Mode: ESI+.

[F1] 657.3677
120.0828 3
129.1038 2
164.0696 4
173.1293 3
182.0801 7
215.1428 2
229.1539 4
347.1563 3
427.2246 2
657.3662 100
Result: No confident formula. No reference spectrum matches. It comes off at 4.2 min.

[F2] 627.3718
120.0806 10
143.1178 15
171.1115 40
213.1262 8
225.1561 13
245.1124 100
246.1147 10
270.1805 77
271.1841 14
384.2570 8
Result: Fragments with one fitting formula: 143.1178 C7H15N2O+, 120.0806 C8H10N+. No confident formula. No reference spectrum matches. It comes off at 4.1 min.

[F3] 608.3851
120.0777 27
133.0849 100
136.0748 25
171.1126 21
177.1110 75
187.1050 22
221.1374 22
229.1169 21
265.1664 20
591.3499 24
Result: The ion is C26H58NO14+. A better scan would help confirm this. It comes off at 4.1 min.

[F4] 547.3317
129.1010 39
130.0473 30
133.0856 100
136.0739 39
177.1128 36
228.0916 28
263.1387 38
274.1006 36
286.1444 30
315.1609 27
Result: Fragments with one fitting formula: 133.0856 C6H13O3+. Commonly read as 133.0856 (polyethylene glycol unit), though other structures fit. No confident formula. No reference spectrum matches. It comes off at 3.9 min.

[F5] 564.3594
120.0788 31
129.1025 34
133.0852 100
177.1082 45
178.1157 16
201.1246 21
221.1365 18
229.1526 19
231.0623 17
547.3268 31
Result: The ion is C24H54NO13+. A better scan would help confirm this. It comes off at 3.9 min.

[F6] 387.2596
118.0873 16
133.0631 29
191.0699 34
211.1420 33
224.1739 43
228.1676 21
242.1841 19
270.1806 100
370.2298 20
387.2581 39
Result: Best ion formula, uncertain: C18H35N4O5+. Confidence 0.66. It comes off at 4.6 min.
Peak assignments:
- 133.0631 C7H7N3+•
- 191.0699 C11H11O3+
- 224.1739 C12H22N3O+
- 270.1806 C13H24N3O3+
- 387.2581 C18H35N4O5+ precursor

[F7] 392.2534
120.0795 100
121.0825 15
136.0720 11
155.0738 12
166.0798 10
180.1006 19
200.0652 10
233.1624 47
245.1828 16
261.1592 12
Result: C21H34N3O4+; most likely C21H33N3O4 as [M+H]+. No structure assigned. Confidence 0.76. It comes off at 4.7 min.
Possible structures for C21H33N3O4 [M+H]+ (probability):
- Phe-Leu-Leu, CC(C)CC(NC(=O)C(CC(C)C)NC(=O)C(N)Cc1ccccc1)C(=O)O, p=0.16
- Phe-Leu-Ile, CCC(C)C(NC(=O)C(CC(C)C)NC(=O)C(N)Cc1ccccc1)C(=O)O, p=0.11
- Phe-Ile-Ile, CCC(C)C(NC(=O)C(NC(=O)C(N)Cc1ccccc1)C(C)CC)C(=O)O, p=0.07
- Phe-Ile-Leu, CCC(C)C(NC(=O)C(N)Cc1ccccc1)C(=O)NC(CC(C)C)C(=O)O, p=0.07
- Leu-Phe-Leu, CC(C)CC(N)C(=O)NC(Cc1ccccc1)C(=O)NC(CC(C)C)C(=O)O, p=0.06
- something else, p=0.53
Peak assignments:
- 120.0795 C8H10N+
- 136.0720 C3H10N3O3+
- 180.1006 C10H14NO2+
- 200.0652 C7H10N3O4+
- 261.1592 C15H21N2O2+

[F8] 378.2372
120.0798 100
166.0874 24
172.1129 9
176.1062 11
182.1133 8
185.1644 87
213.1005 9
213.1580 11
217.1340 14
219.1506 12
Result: [M+H]+ of C20H31N3O4; a weak lead is Val-Leu-Phe, CC(C)CC(NC(=O)C(N)C(C)C)C(=O)NC(Cc1ccccc1)C(=O)O or something close to it. Confidence 0.50. It comes off at 4.0 min.
Possible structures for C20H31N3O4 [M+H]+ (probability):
- Val-Leu-Phe, CC(C)CC(NC(=O)C(N)C(C)C)C(=O)NC(Cc1ccccc1)C(=O)O, p=0.21
- Val-Ile-Phe, CCC(C)C(NC(=O)C(N)C(C)C)C(=O)NC(Cc1ccccc1)C(=O)O, p=0.18
- Leu-Val-Phe, CC(C)CC(N)C(=O)NC(C(=O)NC(Cc1ccccc1)C(=O)O)C(C)C, p=0.07
- Ile-Val-Phe, CCC(C)C(N)C(=O)NC(C(=O)NC(Cc1ccccc1)C(=O)O)C(C)C, p=0.07
- something else, p=0.47
Peak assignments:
- 120.0798 C8H10N+
- 176.1062 C11H14NO+
- 182.1133 C5H16N3O4+
- 185.1644 C10H21N2O+
- 213.1580 C11H21N2O2+
- 217.1340 C13H17N2O+

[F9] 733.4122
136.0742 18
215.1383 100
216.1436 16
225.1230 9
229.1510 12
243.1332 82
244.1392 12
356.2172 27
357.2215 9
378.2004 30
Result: C36H57N6O10+; most likely C36H56N6O10 as [M+H]+. No structure assigned. Confidence 0.86. It comes off at 4.6 min.
Peak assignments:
- 136.0742 C6H8N4+•
- 215.1383 C10H19N2O3+
- 225.1230 C11H17N2O3+
- 356.2172 C17H30N3O5+
- 378.2004 C19H28N3O5+

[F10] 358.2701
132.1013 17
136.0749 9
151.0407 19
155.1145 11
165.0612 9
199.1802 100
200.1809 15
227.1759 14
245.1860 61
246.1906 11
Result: [M+H]+ of C18H35N3O4; a weak lead is Leu-Leu-Ile, CCC(C)C(NC(=O)C(CC(C)C)NC(=O)C(N)CC(C)C)C(=O)O or something close to it. Confidence 0.50. It comes off at 4.1 min.
Possible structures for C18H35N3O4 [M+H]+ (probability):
- Leu-leu-leu, CC(C)CC(N)C(=O)NC(CC(C)C)C(=O)NC(CC(C)C)C(=O)O, p=0.23
- Leu-Ile-Ile, CCC(C)C(NC(=O)C(NC(=O)C(N)CC(C)C)C(C)CC)C(=O)O, p=0.16
- Ile-Ile-Ile, CCC(C)C(N)C(=O)NC(C(=O)NC(C(=O)O)C(C)CC)C(C)CC, p=0.10
- Leu-Leu-Ile, CCC(C)C(NC(=O)C(CC(C)C)NC(=O)C(N)CC(C)C)C(=O)O, p=0.08
- Ile-Leu-Leu, CCC(C)C(N)C(=O)NC(CC(C)C)C(=O)NC(CC(C)C)C(=O)O, p=0.04
- something else, p=0.39
Peak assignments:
- 132.1013 C6H14NO2+
- 136.0749 C8H10NO+
- 199.1802 C11H23N2O+
- 227.1759 C12H23N2O2+
- 245.1860 C12H25N2O3+

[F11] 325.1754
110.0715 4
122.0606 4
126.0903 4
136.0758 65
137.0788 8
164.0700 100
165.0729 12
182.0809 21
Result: Best ion formula, uncertain: C16H25N2O5+. The call may need more than this one scan. Confidence 0.69. It comes off at 4.2 min.
Peak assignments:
- 126.0903 C7H12NO+
- 136.0758 C8H10NO+
- 164.0700 C9H10NO2+
- 182.0809 C9H12NO3+

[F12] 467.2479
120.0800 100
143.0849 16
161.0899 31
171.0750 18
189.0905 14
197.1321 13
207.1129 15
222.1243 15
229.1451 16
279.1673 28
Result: C22H35N4O7+; most likely C22H34N4O7 as [M+H]+. No structure assigned. A better scan would help confirm this. Confidence 0.83. It comes off at 4.0 min.
Peak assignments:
- 120.0800 C8H10N+
- 143.0849 C11H11+
- 171.0750 C7H11N2O3+
- 189.0905 C12H13O2+
- 197.1321 C15H17+
- 207.1129 C11H15N2O2+
- 222.1243 C13H18O3+•

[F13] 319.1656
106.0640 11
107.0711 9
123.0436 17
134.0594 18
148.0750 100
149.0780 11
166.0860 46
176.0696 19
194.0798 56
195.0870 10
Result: C17H23N2O4+; most likely C17H22N2O4 as [M+H]+. No structure assigned. Confidence 0.85. It comes off at 4.8 min.
Peak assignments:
- 106.0640 C7H8N+
- 123.0436 C7H7O2+
- 134.0594 C8H8NO+
- 148.0750 C9H10NO+
- 166.0860 C9H12NO2+
- 176.0696 C10H10NO2+
- 194.0798 C10H12NO3+

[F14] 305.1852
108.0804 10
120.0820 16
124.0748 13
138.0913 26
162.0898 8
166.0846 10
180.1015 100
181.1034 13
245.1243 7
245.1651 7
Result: Best ion formula, uncertain: C17H25N2O3+. A better scan would help confirm this. Confidence 0.74. It comes off at 4.6 min.
Peak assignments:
- 108.0804 C7H10N+
- 124.0748 C7H10NO+
- 138.0913 C8H12NO+
- 180.1015 C10H14NO2+
- 245.1651 C15H21N2O+ (loss of C2H4O2)

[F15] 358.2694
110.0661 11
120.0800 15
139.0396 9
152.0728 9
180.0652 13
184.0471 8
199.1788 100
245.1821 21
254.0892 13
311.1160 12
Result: C18H36N3O4+; most likely C18H35N3O4 as [M+H]+. No structure assigned. Confidence 0.77. It comes off at 4.0 min.
Possible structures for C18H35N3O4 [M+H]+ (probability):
- Leu-leu-leu, CC(C)CC(N)C(=O)NC(CC(C)C)C(=O)NC(CC(C)C)C(=O)O, p=0.30
- Ile-Ile-Ile, CCC(C)C(N)C(=O)NC(C(=O)NC(C(=O)O)C(C)CC)C(C)CC, p=0.11
- Leu-Leu-Ile, CCC(C)C(NC(=O)C(CC(C)C)NC(=O)C(N)CC(C)C)C(=O)O, p=0.06
- Leu-Ile-Ile, CCC(C)C(NC(=O)C(NC(=O)C(N)CC(C)C)C(C)CC)C(=O)O, p=0.05
- Leucyl-leucyl-norleucine, CCCCC(NC(=O)C(CC(C)C)NC(=O)C(N)CC(C)C)C(=O)O, p=0.04
- something else, p=0.44
Peak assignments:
- 120.0800 C8H10N+
- 180.0652 C9H10NO3+
- 199.1788 C11H23N2O+

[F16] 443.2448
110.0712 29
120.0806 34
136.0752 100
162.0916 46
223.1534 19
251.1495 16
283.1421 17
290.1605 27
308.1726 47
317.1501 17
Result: Fragments with one fitting formula: 120.0806 C8H10N+. Commonly read as 120.0806 (phenylalanine immonium), though other structures fit. No confident formula. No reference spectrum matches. It comes off at 4.5 min.

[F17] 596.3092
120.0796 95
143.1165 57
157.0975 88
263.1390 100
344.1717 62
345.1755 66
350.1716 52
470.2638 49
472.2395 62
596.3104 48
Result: Fragments with one fitting formula: 120.0796 C8H10N+. Commonly read as 120.0796 (phenylalanine immonium), though other structures fit. No confident formula. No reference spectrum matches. It comes off at 4.7 min.

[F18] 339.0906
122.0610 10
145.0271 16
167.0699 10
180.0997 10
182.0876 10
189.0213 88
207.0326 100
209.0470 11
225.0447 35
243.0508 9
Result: Likely siloxane background ion. A better scan would help confirm this. Confidence 0.93. It comes off at 4.8 min.

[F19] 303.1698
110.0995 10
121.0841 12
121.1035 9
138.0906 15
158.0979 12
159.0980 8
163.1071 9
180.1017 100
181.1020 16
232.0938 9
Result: C17H23N2O3+; most likely C17H22N2O3 as [M+H]+. No structure assigned. Confidence 0.77. It comes off at 4.4 min.
Peak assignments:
- 138.0906 C8H12NO+
- 163.1071 C6H15N2O3+
- 180.1017 C10H14NO2+

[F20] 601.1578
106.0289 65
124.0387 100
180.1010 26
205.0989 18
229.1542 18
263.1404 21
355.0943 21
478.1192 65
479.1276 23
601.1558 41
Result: [M+H]+ of C30H24N4O10; a weak lead is Nicofuranose, O=C(OCC1OC(O)(COC(=O)c2cccnc2)C(OC(=O)c2cccnc2)C1OC(=O)c1cccnc1)c1cccnc1 or something close to it. It comes off at 4.8 min.

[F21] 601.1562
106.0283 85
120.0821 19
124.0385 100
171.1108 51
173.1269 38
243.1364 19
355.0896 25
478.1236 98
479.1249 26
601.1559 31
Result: [M+H]+ of C30H24N4O10; a weak lead is Nicofuranose, O=C(OCC1OC(O)(COC(=O)c2cccnc2)C(OC(=O)c2cccnc2)C1OC(=O)c1cccnc1)c1cccnc1 or something close to it. It comes off at 4.6 min.

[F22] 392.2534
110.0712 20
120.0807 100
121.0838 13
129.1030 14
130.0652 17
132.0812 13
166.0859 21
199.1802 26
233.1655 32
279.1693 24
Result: Best ion formula, uncertain: C21H34N3O4+. Confidence 0.56. It comes off at 4.5 min.
Possible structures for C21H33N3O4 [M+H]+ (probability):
- Leu-Leu-Phe, CC(C)CC(N)C(=O)NC(CC(C)C)C(=O)NC(Cc1ccccc1)C(=O)O, p=0.09
- Leu-Phe-Leu, CC(C)CC(N)C(=O)NC(Cc1ccccc1)C(=O)NC(CC(C)C)C(=O)O, p=0.07
- Ile-Phe-Ile, CCC(C)C(N)C(=O)NC(Cc1ccccc1)C(=O)NC(C(=O)O)C(C)CC, p=0.05
- Ile-Phe-Leu, CCC(C)C(N)C(=O)NC(Cc1ccccc1)C(=O)NC(CC(C)C)C(=O)O, p=0.05
- Phe-Leu-Ile, CCC(C)C(NC(=O)C(CC(C)C)NC(=O)C(N)Cc1ccccc1)C(=O)O, p=0.04
- something else, p=0.70
Peak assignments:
- 110.0712 C5H8N3+
- 120.0807 C8H10N+
- 130.0652 C9H8N+
- 132.0812 C9H10N+
- 166.0859 C9H12NO2+
- 199.1802 C11H23N2O+
- 279.1693 C15H23N2O3+

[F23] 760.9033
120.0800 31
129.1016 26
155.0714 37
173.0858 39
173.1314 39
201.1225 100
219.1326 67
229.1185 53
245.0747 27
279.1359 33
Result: Fragments with one fitting formula: 173.1314 C13H17+, 120.0800 C8H10N+. Commonly read as 120.0800 (phenylalanine immonium), though other structures fit. No confident formula. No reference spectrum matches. It comes off at 4.8 min.

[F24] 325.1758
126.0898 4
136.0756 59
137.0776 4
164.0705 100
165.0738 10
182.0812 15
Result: Best ion formula, uncertain: C16H25N2O5+. The call may need more than this one scan. Confidence 0.70. It comes off at 4.2 min.
Peak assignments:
- 136.0756 C8H10NO+
- 164.0705 C9H10NO2+
- 182.0812 C9H12NO3+

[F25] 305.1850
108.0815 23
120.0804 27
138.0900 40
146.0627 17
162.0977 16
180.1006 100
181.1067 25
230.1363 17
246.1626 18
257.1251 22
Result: The ion is C17H25N2O3+. A better scan would help confirm this. It comes off at 4.5 min.

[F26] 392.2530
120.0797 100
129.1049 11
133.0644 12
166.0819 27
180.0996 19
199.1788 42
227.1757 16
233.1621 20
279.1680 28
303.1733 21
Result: Best ion formula, uncertain: C21H34N3O4+. Confidence 0.59. It comes off at 4.5 min.
Possible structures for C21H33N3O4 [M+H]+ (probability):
- Leu-Phe-Leu, CC(C)CC(N)C(=O)NC(Cc1ccccc1)C(=O)NC(CC(C)C)C(=O)O, p=0.06
- Leu-Leu-Phe, CC(C)CC(N)C(=O)NC(CC(C)C)C(=O)NC(Cc1ccccc1)C(=O)O, p=0.05
- Phe-Leu-Leu, CC(C)CC(NC(=O)C(CC(C)C)NC(=O)C(N)Cc1ccccc1)C(=O)O, p=0.05
- Phe-Leu-Ile, CCC(C)C(NC(=O)C(CC(C)C)NC(=O)C(N)Cc1ccccc1)C(=O)O, p=0.05
- Phe-Ile-Ile, CCC(C)C(NC(=O)C(NC(=O)C(N)Cc1ccccc1)C(C)CC)C(=O)O, p=0.04
- something else, p=0.75
Peak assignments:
- 120.0797 C8H10N+
- 133.0644 C9H9O+
- 166.0819 C4H12N3O4+
- 199.1788 C11H23N2O+
- 227.1757 C12H23N2O2+
- 279.1680 C15H23N2O3+

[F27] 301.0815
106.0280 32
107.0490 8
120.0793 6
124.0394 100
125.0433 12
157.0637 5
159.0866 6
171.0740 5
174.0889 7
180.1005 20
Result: Best ion formula, uncertain: C15H13N2O5+. Confidence 0.54. It comes off at 4.3 min.
Peak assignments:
- 106.0280 C6H4NO+
- 107.0490 C7H7O+
- 124.0394 C6H6NO2+
- 157.0637 C11H9O+

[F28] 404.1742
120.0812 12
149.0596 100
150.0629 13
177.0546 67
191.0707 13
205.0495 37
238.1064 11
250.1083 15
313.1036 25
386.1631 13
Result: Precursor loses H2O to 386.1631. Fragments with one fitting formula: 120.0812 C8H10N+. No confident formula. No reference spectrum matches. It comes off at 4.2 min.

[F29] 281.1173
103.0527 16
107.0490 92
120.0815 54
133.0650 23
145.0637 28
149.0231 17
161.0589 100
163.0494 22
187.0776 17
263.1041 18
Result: Fragments with one fitting formula: 107.0490 C7H7O+. No confident formula. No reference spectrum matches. It comes off at 4.4 min.

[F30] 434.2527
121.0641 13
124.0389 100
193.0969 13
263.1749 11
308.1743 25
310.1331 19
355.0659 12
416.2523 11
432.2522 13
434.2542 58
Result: No confident formula. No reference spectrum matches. It comes off at 4.9 min.

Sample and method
Organisms in the study include: Homo sapiens, Rattus norvegicus
Instrument: maXis
Preparation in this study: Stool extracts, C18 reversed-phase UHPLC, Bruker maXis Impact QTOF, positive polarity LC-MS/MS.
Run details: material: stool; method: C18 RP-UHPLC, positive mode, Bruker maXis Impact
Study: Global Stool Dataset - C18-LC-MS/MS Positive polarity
